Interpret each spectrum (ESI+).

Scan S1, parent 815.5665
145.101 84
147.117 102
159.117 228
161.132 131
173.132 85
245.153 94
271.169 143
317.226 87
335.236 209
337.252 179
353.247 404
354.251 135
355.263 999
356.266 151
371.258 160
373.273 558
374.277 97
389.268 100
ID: By mass alone: 173.132 C13H17+, 161.132 C12H17+, 159.117 C12H15+, 147.117 C11H15+, 145.101 C11H13+. No confident formula. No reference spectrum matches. Elutes at 4.0 min.

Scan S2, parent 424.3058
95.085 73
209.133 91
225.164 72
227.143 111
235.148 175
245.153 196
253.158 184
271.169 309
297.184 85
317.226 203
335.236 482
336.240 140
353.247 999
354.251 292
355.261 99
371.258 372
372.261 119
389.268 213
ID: Tentatively 7-Ketodeoxycholic acid, CC(CCC(=O)O)C1CCC2C3C(=O)CC4CC(O)CCC4(C)C3CC(O)C12C (C24H38O5, [M+NH4]+). Class: Steroids and steroid derivatives. Estimated probability 0.67. Elutes at 4.0 min.
Ranked candidates for C24H38O5 [M+NH4]+: 7-Ketodeoxycholic acid, CC(CCC(=O)O)C1CCC2C3C(=O)CC4CC(O)CCC4(C)C3CC(O)C12C (0.67); other (0.33)
Peak assignments: 95.085 C7H11+; 209.133 C16H17+; 225.164 C17H21+ (loss of C7H21NO5); 227.143 C16H19O+ (loss of C8H23NO4); 335.236 C24H31O+ (loss of H11NO4); 353.247 C24H33O2+ (loss of H9NO3); 371.258 C24H35O3+ (loss of 2 H2O + NH3); 389.268 C24H37O4+ (loss of H2O + NH3)

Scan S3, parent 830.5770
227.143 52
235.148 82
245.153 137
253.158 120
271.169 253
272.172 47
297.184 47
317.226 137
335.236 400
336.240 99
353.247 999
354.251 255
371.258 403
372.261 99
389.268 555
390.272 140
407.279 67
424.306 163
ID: Tentatively 3-alpha-7-beta-12-keto, CC(CCC(=O)O)C1CCC2C3C(O)CC4CC(O)CCC4(C)C3CC(=O)C12C (C24H38O5, [2M+NH4]+). Class: Steroids and steroid derivatives. This ion alone may not settle the call. Estimated probability 0.52. Elutes at 4.1 min.
Peak assignments: 227.143 C16H19O+; 235.148 C18H19+; 245.153 C16H21O2+; 253.158 C18H21O+; 271.169 C18H23O2+; 297.184 C20H25O2+; 317.226 C24H29+; 335.236 C24H31O+; 353.247 C24H33O2+; 371.258 C24H35O3+; 389.268 C24H37O4+; 407.279 C24H39O5+; 424.306 C24H42NO5+

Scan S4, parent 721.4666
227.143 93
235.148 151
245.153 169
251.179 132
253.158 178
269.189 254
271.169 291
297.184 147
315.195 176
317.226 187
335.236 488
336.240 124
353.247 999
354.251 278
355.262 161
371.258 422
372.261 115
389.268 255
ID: Best ion formula, uncertain: C44H65O8+. This ion alone may not settle the call. Estimated probability 0.78. Elutes at 4.1 min.
Peak assignments: 227.143 C16H19O+; 235.148 C18H19+; 245.153 C16H21O2+; 251.179 C19H23+; 253.158 C18H21O+; 269.189 C19H25O+; 271.169 C18H23O2+; 297.184 C20H25O2+; 315.195 C20H27O3+; 317.226 C24H29+; 335.236 C24H31O+; 353.247 C24H33O2+; 355.262 C24H35O2+; 371.258 C24H35O3+; 389.268 C24H37O4+

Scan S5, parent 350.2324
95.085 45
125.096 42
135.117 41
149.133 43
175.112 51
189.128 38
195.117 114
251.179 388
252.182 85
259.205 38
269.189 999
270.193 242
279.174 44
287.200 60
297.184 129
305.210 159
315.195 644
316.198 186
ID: [M+NH4]+ of C20H28O4; a weak lead is CC(C)(O)c1ccc2c(c1)C(O)CC1C(C)(C(=O)O)CCCC21C or something close to it. Estimated probability 0.65. Elutes at 4.1 min.
Ranked candidates for C20H28O4 [M+NH4]+: CC(C)(O)c1ccc2c(c1)C(O)CC1C(C)(C(=O)O)CCCC21C (0.28); CC(CO)c1ccc2c(c1)C(O)CC1C(C)(C(=O)O)CCCC21C (0.12); 1beta,7beta-Dihydroxydehydroabietic acid, CC(C)c1ccc2c(c1)C(O)CC1C(C)(C(=O)O)CCC(O)C21C (0.05); CC(C)(O)c1ccc2c(c1)CCC1C(C)(C(=O)O)CCC(O)C21C (0.03); CC(O)(CO)c1ccc2c(c1)CCC1C(C)(C(=O)O)CCCC21C (0.03); other (0.49)
Peak assignments: 95.085 C7H11+; 125.096 C8H13O+; 135.117 C10H15+; 149.133 C11H17+; 175.112 C12H15O+ (loss of C8H17NO3); 251.179 C19H23+ (loss of CH9NO4); 269.189 C19H25O+ (loss of CH7NO3); 279.174 C20H23O+ (loss of H9NO3); 287.200 C19H27O2+ (loss of CH5NO2); 297.184 C20H25O2+ (loss of 2 H2O + NH3); 305.210 C19H29O3+ (loss of CH3NO); 315.195 C20H27O3+ (loss of H2O + NH3)

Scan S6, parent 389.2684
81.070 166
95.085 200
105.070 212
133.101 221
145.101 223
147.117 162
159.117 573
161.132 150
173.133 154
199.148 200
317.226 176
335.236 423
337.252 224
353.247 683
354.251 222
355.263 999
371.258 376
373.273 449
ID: The ion is C24H37O4+. Class: Steroids and steroid derivatives. Estimated probability 0.99. Elutes at 4.1 min.
Peak assignments: 81.070 C6H9+; 95.085 C7H11+; 105.070 C8H9+; 133.101 C10H13+; 145.101 C11H13+; 147.117 C11H15+; 159.117 C12H15+; 161.132 C12H17+; 173.133 C13H17+; 199.148 C15H19+ (loss of C9H18O4); 317.226 C24H29+ (loss of H8O4); 335.236 C24H31O+ (loss of 3 H2O); 353.247 C24H33O2+ (loss of 2 H2O); 371.258 C24H35O3+ (loss of H2O)

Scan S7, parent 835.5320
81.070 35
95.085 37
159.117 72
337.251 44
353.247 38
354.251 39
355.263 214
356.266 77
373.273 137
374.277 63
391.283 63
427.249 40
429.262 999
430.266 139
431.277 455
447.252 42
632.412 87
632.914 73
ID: Best ion formula, uncertain: C48H76NaO10+. Class: Steroids and steroid derivatives. Estimated probability 0.85. Elutes at 4.1 min.
Peak assignments: 159.117 C12H15+

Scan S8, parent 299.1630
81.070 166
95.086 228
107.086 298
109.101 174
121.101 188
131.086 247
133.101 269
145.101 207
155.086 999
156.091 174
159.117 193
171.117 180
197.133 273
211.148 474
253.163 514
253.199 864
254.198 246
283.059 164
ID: By mass alone: 171.117 C13H15+, 159.117 C12H15+, 155.086 C12H11+, 145.101 C11H13+, 133.101 C10H13+, 131.086 C10H11+, 121.101 C9H13+, 109.101 C8H13+, 107.086 C8H11+, 95.086 C7H11+, 81.070 C6H9+. No confident formula. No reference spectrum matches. Elutes at 4.1 min.

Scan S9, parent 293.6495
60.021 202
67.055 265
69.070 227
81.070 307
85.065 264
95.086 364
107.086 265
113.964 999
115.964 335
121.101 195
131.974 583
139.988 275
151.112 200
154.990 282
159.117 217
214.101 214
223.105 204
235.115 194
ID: By mass alone: 81.070 C6H9+, 69.070 C5H9+, 67.055 C5H7+. No confident formula. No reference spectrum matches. Elutes at 4.1 min.

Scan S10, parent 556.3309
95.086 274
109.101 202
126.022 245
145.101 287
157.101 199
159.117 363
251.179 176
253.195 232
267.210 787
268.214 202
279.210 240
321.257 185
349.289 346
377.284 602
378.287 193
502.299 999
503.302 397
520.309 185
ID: C29H50NO7S+; most likely C29H49NO7S as [M+H]+. No structure assigned. Class: Steroids and steroid derivatives. Estimated probability 0.86. Elutes at 4.2 min.
Peak assignments: 95.086 C7H11+; 109.101 C8H13+; 126.022 C2H8NO3S+; 145.101 C11H13+; 157.101 C12H13+; 159.117 C12H15+; 251.179 C19H23+; 253.195 C19H25+; 267.210 C20H27+; 279.210 C21H27+; 349.289 C26H37+; 377.284 C27H37O+ (loss of C2H13NO6S); 502.299 C29H44NO4S+ (loss of 3 H2O); 520.309 C29H46NO5S+ (loss of 2 H2O)

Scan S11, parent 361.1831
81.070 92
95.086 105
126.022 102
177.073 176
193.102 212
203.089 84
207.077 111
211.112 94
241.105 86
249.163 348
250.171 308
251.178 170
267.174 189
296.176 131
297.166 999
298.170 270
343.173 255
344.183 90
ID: Precursor loses H2O to 343.173, CH2O2 + H2O to 297.166. By mass alone: 95.086 C7H11+, 81.070 C6H9+. Tentative formulas, best first: C21H29O3S+ 0.41. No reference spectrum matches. Elutes at 4.2 min.

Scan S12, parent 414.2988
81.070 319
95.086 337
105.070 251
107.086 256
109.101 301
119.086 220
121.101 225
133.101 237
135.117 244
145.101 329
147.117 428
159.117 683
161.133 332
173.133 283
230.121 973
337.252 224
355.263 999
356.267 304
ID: [M+H-2H2O]+ of C26H43NO5; a weak lead is Glycoursodeoxycholic acid, CC(CCC(=O)NCC(=O)O)C1CCC2C3C(O)CC4CC(O)CCC4(C)C3CCC12C or something close to it. Class: Steroids and steroid derivatives. Estimated probability 0.68. Elutes at 4.2 min.
Ranked candidates: Glycoursodeoxycholic acid, CC(CCC(=O)NCC(=O)O)C1CCC2C3C(O)CC4CC(O)CCC4(C)C3CCC12C as [M+H-2H2O]+ (0.20); Glycohyodeoxycholic acid, CC(CCC(=O)NCC(=O)O)C1CCC2C3CC(O)C4CC(O)CCC4(C)C3CCC12C as [M+H-2H2O]+ (0.08); CC(CCC(=O)O)C1CCC2C3C(O)CC4CC(OC(=O)CN)CCC4(C)C3CCC12C as [M+H-2H2O]+ (0.07); CC(CCC(=O)NCC(=O)O)C1CCC2C3CC=C4CC(O)CCC4(C)C3CCC12C as [M+H-H2O]+ (0.04); other (0.61)
Peak assignments: 81.070 C6H9+; 95.086 C7H11+; 105.070 C8H9+; 107.086 C8H11+; 109.101 C8H13+; 119.086 C9H11+; 121.101 C9H13+; 133.101 C10H13+; 135.117 C10H15+; 145.101 C11H13+; 147.117 C11H15+; 159.117 C12H15+; 161.133 C12H17+; 173.133 C13H17+; 337.252 C24H33O+ (loss of C2H7NO2); 355.263 C24H35O2+ (loss of C2H5NO)

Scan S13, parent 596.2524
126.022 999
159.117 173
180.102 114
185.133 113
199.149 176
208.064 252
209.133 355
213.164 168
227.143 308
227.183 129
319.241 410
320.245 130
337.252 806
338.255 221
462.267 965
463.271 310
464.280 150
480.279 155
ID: [M+H]+ of C26H45NO10S2; a weak lead is 3-Sulfocholyltaurine, CC(CCC(=O)NCCS(=O)(=O)O)C1CCC2C3C(O)CC4CC(OS(=O)(=O)O)CCC4(C)C3CC(O)C12C or something close to it. Class: Steroids and steroid derivatives. Estimated probability 0.52. Elutes at 4.2 min.
Ranked candidates for C26H45NO10S2 [M+H]+: 3-Sulfocholyltaurine, CC(CCC(=O)NCCS(=O)(=O)O)C1CCC2C3C(O)CC4CC(OS(=O)(=O)O)CCC4(C)C3CC(O)C12C (0.40); CC(CCC(=O)NCCS(=O)(=O)O)C1CCC2C3C(OS(=O)(=O)O)CC4CC(O)CCC4(C)C3CC(O)C12C (0.13); CC(CCC(=O)NCCS(=O)(=O)O)C1CCC2C3C(OS(=O)(=O)O)C(O)C4CC(O)CCC4(C)C3CCC12C (0.06); other (0.41)
Peak assignments: 126.022 C2H8NO3S+; 159.117 C12H15+; 180.102 C10H14NO2+; 185.133 C14H17+; 199.149 C15H19+; 208.064 C7H14NO4S+; 209.133 C16H17+; 213.164 C16H21+; 227.143 C16H19O+; 227.183 C14H27S+; 319.241 C24H31+; 337.252 C24H33O+; 462.267 C22H40NO9+ (loss of C4H6OS2)

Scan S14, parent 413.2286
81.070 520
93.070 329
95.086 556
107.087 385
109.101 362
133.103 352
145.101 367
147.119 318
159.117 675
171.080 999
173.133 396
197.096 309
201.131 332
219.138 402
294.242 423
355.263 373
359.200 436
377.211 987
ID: Best ion formula, uncertain: C25H33O5+. Estimated probability 0.78. Elutes at 4.2 min.
Peak assignments: 81.070 C6H9+; 93.070 C7H9+; 95.086 C7H11+; 109.101 C8H13+; 145.101 C11H13+; 159.117 C12H15+; 171.080 C12H11O+; 173.133 C13H17+; 197.096 C14H13O+; 219.138 C14H19O2+ (loss of C11H14O3); 359.200 C25H27O2+ (loss of 3 H2O); 377.211 C25H29O3+ (loss of 2 H2O)

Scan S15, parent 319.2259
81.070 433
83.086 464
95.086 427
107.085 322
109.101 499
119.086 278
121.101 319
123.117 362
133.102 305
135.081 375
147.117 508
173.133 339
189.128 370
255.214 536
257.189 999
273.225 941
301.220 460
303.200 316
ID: By mass alone: 173.133 C13H17+, 147.117 C11H15+, 133.102 C10H13+, 123.117 C9H15+, 121.101 C9H13+, 119.086 C9H11+, 109.101 C8H13+, 107.085 C8H11+, 95.086 C7H11+, 83.086 C6H11+, 81.070 C6H9+. No confident formula. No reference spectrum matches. Elutes at 4.2 min.

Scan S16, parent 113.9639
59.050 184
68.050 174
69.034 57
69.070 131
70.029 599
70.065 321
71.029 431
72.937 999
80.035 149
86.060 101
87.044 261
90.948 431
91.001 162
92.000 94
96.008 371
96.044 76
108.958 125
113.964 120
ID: Reads as iron adduct ion (FeC2H4NO+). A better scan would help confirm this. Estimated probability 0.95. Elutes at 4.3 min.

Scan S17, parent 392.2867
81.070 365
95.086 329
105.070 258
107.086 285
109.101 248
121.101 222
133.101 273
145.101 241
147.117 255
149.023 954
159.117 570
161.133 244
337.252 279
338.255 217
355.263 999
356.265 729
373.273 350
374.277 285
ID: C24H39O4+; most likely C24H38O4 as [M+H]+. No structure assigned. Class: Steroids and steroid derivatives. The selected precursor is its M+1 isotope peak. Estimated probability 0.76. Elutes at 4.3 min.

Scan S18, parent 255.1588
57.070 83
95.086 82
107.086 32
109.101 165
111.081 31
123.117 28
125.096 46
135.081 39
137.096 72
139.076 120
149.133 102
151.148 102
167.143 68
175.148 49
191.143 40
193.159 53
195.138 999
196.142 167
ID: C14H23O4+; most likely C14H22O4 as [M+H]+. No structure assigned. Estimated probability 0.90. Elutes at 4.3 min.
Peak assignments: 57.070 C4H9+ (loss of C10H14O4); 95.086 C7H11+ (loss of C7H12O4); 109.101 C8H13+ (loss of C6H10O4); 125.096 C8H13O+ (loss of C6H10O3); 137.096 C9H13O+ (loss of C5H10O3); 139.076 C8H11O2+ (loss of C6H12O2); 149.133 C11H17+ (loss of C3H6O4); 151.148 C11H19+ (loss of C3H4O4); 167.143 C11H19O+ (loss of C3H4O3); 175.148 C13H19+ (loss of CH4O4); 191.143 C13H19O+ (loss of CH2O2 + H2O); 193.159 C13H21O+ (loss of CH2O3); 195.138 C12H19O2+ (loss of C2H4O2)

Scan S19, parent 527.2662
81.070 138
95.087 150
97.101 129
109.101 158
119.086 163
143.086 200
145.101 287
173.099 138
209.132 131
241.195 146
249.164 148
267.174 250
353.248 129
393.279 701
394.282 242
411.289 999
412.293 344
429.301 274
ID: C27H43O8S+; most likely C27H42O8S as [M+H]+. No structure assigned. Class: Steroids and steroid derivatives. Estimated probability 0.76. Elutes at 4.3 min.
Peak assignments: 81.070 C6H9+; 95.087 C7H11+; 97.101 C7H13+; 109.101 C8H13+; 119.086 C9H11+; 143.086 C11H11+; 145.101 C11H13+; 173.099 C9H17OS+; 209.132 C16H17+; 241.195 C18H25+; 249.164 C19H21+; 267.174 C19H23O+; 353.248 C24H33O2+ (loss of C3H10O6S); 429.301 C27H41O4+ (loss of H2O4S)

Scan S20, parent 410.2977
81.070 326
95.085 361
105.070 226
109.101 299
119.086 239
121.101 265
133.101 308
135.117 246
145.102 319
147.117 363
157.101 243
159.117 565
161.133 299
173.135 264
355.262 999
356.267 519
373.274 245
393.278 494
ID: Likely Muricholic acid, CC(CCC(=O)O)C1CCC2C3C(O)C(O)C4CC(O)CCC4(C)C3CCC12C or a close isomer (C24H40O5, [M+H]+). Class: Steroids and steroid derivatives. The selected precursor is its M+1 isotope peak. Estimated probability 0.81. Elutes at 4.3 min.

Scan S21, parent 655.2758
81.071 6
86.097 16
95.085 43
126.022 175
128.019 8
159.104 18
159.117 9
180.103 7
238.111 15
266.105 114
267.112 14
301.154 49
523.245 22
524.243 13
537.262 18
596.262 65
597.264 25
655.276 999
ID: By mass alone: 159.117 C12H15+, 95.085 C7H11+, 86.097 C5H12N+. No confident formula. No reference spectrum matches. Elutes at 4.3 min.

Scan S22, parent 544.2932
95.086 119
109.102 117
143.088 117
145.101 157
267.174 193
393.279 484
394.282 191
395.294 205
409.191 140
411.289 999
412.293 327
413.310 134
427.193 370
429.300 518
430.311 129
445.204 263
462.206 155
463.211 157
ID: C27H46NO8S+; most likely C27H42O8S as [M+NH4]+. No structure assigned. Elutes at 4.3 min.

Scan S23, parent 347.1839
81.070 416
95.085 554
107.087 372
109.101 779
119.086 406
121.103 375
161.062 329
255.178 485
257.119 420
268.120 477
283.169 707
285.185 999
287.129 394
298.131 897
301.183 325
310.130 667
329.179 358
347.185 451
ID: Best ion formula, uncertain: C20H27O5+. A better scan would help confirm this. Elutes at 4.3 min.

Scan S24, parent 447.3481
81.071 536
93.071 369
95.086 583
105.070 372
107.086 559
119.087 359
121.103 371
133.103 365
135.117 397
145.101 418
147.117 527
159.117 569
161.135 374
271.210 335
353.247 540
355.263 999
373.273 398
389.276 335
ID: Best ion formula, uncertain: C28H47O4+. A better scan would help confirm this. Much of the strong signal is not assigned to this ion. Elutes at 4.3 min.

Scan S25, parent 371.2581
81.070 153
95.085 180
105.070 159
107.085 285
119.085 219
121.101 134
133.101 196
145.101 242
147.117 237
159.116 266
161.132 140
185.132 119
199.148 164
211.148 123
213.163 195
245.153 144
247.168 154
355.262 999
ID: The ion is C24H35O3+. Class: Steroids and steroid derivatives. Estimated probability 1.00. Elutes at 4.3 min.
Peak assignments: 81.070 C6H9+; 95.085 C7H11+; 105.070 C8H9+; 107.085 C8H11+; 119.085 C9H11+; 121.101 C9H13+; 133.101 C10H13+; 145.101 C11H13+; 147.117 C11H15+; 159.116 C12H15+; 161.132 C12H17+; 185.132 C14H17+ (loss of C10H18O3); 199.148 C15H19+ (loss of C9H16O3); 211.148 C16H19+ (loss of C8H16O3); 213.163 C16H21+ (loss of C8H14O3); 245.153 C16H21O2+ (loss of C8H14O); 247.168 C16H23O2+ (loss of C8H12O)

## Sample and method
Source: Mus musculus
Instrument: Q-Exactive
Preparation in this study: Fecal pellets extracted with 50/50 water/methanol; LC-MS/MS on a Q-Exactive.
Latitude and longitude as deposited: 32.84 N, 117.26 W
Time: collection 2
Treatment: intermittent hypoxia (IHH)
Material: feces
Dose: 6 weeks
Setting: In chamber
Genotype: LDLR knockout
Extract: 50/50 water/methanol
Cage: 5
Medium: high-fat diet
Study: Mouse Fecal Metabolites
